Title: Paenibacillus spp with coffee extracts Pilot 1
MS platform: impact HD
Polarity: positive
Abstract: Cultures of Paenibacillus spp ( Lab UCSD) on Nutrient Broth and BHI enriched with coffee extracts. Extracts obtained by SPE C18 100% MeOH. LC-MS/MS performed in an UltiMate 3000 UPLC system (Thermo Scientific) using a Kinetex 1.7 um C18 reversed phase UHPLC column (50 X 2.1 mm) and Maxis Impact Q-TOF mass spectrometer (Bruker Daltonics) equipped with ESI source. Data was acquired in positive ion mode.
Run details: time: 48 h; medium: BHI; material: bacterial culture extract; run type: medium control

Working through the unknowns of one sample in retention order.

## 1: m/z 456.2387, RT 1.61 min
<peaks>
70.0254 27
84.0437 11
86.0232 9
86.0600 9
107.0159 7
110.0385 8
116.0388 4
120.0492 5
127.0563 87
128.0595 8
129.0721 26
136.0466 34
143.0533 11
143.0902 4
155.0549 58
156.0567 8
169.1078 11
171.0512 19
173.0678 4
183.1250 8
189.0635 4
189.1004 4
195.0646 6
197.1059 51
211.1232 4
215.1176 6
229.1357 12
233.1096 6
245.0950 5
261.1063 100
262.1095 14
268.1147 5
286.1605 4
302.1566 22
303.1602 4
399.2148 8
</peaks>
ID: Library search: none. Formula: undetermined. Small ions: 169.1078 C7H13N4O+, 86.0600 C4H8NO+, 86.0232 C3H4NO2+, 84.0437 C4H6NO+.

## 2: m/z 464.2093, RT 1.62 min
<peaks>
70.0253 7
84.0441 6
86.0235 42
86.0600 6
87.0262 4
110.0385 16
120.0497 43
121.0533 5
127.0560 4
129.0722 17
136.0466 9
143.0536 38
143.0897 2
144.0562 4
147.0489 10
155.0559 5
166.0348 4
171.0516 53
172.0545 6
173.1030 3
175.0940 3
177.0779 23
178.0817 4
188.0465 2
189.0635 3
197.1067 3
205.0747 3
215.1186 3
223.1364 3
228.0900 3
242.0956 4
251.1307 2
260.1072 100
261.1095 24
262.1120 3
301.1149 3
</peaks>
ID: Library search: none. Formula: undetermined. Small ions: 86.0600 C4H8NO+, 86.0235 C3H4NO2+, 84.0441 C4H6NO+.

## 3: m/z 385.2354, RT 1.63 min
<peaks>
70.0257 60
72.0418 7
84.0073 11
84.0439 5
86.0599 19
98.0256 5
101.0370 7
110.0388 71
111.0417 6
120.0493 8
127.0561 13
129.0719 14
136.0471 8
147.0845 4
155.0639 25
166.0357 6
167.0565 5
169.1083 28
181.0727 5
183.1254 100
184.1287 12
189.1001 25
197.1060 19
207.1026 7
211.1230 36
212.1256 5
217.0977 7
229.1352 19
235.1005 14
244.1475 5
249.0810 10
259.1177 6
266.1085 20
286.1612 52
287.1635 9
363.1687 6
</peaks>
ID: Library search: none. Formula: undetermined. Small ions: 169.1083 C7H13N4O+, 86.0599 C4H8NO+, 84.0073 C3H2NO2+.

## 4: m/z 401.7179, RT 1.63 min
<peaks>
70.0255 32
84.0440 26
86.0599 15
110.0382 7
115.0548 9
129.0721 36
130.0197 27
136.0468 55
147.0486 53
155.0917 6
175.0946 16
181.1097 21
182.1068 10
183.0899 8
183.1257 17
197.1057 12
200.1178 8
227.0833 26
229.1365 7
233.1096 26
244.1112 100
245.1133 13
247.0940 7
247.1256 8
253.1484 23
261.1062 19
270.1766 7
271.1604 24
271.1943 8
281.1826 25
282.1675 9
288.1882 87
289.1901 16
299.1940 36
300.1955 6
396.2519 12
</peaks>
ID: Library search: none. Formula: undetermined. Small ions: 115.0548 C9H7+, 86.0599 C4H8NO+, 84.0440 C4H6NO+.

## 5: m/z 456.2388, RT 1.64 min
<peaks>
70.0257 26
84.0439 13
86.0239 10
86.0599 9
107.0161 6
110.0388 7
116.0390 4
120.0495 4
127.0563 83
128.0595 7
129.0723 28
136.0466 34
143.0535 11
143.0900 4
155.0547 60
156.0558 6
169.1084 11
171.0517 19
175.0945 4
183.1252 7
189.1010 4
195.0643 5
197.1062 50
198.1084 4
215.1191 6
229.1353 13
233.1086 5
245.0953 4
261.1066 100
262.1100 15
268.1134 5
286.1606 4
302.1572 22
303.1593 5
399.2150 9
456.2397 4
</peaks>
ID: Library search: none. Formula: undetermined. Small ions: 169.1084 C7H13N4O+, 86.0599 C4H8NO+, 86.0239 C3H4NO2+, 84.0439 C4H6NO+.

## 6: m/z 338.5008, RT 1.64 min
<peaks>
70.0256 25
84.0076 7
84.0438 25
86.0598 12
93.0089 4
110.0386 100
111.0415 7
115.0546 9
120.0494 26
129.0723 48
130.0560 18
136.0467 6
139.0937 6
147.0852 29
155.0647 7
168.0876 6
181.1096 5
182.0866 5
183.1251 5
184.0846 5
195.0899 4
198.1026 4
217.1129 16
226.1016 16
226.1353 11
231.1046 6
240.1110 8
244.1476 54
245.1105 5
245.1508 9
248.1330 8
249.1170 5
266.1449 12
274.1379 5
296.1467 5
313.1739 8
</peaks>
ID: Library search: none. Formula: undetermined. Small ions: 115.0546 C9H7+, 86.0598 C4H8NO+, 84.0438 C4H6NO+, 84.0076 C3H2NO2+.

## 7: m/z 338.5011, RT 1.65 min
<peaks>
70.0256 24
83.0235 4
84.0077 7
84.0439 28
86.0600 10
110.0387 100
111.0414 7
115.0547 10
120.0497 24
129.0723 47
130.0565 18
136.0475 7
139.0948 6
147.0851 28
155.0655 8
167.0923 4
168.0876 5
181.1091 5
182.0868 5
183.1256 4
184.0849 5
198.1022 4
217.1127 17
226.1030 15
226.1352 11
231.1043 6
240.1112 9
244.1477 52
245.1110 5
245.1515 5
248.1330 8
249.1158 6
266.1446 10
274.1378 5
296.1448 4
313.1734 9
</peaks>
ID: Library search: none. Formula: undetermined. Small ions: 115.0547 C9H7+, 86.0600 C4H8NO+, 84.0439 C4H6NO+, 84.0077 C3H2NO2+.

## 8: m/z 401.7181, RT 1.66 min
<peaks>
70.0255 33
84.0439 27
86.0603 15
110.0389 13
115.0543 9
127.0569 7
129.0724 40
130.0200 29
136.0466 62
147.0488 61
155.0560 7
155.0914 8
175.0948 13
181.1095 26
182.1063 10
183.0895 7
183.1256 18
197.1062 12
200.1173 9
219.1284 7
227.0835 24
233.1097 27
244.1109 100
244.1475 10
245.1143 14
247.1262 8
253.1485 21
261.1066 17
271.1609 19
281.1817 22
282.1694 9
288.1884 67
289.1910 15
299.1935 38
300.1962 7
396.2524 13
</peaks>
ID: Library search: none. Formula: undetermined. Small ions: 115.0543 C9H7+, 86.0603 C4H8NO+, 84.0439 C4H6NO+.

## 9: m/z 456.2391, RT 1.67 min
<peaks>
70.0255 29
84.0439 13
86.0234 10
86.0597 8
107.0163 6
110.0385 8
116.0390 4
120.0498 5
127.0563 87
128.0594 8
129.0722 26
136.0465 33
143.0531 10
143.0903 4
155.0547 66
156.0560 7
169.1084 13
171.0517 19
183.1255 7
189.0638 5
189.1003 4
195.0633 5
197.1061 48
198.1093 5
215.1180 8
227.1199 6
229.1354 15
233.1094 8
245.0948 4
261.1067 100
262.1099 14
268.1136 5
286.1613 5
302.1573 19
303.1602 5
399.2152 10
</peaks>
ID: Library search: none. Formula: undetermined. Small ions: 169.1084 C7H13N4O+, 86.0597 C4H8NO+, 86.0234 C3H4NO2+, 84.0439 C4H6NO+.

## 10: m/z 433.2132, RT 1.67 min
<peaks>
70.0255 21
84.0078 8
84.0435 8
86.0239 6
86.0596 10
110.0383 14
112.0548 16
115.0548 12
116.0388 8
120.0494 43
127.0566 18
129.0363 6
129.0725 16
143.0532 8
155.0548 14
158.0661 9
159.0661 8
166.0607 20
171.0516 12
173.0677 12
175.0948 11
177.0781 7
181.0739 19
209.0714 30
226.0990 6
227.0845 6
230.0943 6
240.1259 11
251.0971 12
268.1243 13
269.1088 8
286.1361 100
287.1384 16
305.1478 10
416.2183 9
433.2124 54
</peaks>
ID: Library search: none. Formula: undetermined. Small ions: 115.0548 C9H7+, 86.0596 C4H8NO+, 86.0239 C3H4NO2+, 84.0078 C3H2NO2+.

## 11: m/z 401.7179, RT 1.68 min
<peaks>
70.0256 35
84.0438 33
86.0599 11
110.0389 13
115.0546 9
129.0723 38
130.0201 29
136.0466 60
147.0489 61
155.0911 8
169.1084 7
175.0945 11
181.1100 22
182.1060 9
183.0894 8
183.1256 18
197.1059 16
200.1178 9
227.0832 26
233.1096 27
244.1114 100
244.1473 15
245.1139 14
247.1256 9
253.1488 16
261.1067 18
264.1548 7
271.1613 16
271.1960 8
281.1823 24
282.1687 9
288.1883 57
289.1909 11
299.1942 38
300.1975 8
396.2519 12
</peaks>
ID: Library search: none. Formula: undetermined. Small ions: 169.1084 C7H13N4O+, 115.0546 C9H7+, 86.0599 C4H8NO+, 84.0438 C4H6NO+.

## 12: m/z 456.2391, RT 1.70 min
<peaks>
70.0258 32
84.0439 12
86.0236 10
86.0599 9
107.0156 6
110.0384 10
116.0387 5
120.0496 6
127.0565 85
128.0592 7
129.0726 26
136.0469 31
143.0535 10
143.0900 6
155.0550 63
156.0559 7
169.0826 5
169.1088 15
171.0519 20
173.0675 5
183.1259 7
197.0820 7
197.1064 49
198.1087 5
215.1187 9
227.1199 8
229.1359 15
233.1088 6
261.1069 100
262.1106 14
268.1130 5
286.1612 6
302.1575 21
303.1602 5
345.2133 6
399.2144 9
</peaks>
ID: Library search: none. Formula: undetermined. Small ions: 86.0599 C4H8NO+, 86.0236 C3H4NO2+, 84.0439 C4H6NO+.

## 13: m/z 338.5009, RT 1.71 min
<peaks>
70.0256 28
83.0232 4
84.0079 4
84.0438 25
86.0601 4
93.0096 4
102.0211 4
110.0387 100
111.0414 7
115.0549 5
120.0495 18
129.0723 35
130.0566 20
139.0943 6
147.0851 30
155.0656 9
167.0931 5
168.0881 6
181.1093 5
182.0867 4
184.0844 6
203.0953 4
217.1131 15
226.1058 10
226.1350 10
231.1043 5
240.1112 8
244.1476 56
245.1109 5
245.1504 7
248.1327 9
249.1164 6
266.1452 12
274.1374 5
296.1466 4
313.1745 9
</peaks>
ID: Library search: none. Formula: undetermined. Small ions: 115.0549 C9H7+, 84.0438 C4H6NO+.

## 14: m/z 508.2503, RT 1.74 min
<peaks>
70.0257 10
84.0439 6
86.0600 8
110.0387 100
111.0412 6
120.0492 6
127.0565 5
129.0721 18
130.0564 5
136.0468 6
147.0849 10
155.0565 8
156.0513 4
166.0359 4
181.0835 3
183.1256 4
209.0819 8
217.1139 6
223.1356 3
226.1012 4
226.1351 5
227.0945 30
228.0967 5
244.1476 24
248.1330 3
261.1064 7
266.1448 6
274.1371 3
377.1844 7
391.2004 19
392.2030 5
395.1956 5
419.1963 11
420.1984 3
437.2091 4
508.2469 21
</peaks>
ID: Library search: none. Formula: undetermined. Small ions: 86.0600 C4H8NO+, 84.0439 C4H6NO+.

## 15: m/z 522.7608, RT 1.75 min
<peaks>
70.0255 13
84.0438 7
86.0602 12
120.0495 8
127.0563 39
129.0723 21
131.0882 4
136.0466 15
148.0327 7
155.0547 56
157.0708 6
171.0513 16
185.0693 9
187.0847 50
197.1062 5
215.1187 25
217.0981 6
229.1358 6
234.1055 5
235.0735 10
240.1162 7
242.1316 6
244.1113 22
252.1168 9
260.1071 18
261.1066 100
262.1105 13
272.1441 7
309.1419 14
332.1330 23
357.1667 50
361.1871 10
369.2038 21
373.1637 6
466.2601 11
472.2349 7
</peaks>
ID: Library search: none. Formula: undetermined. Small ions: 86.0602 C4H8NO+, 84.0438 C4H6NO+.
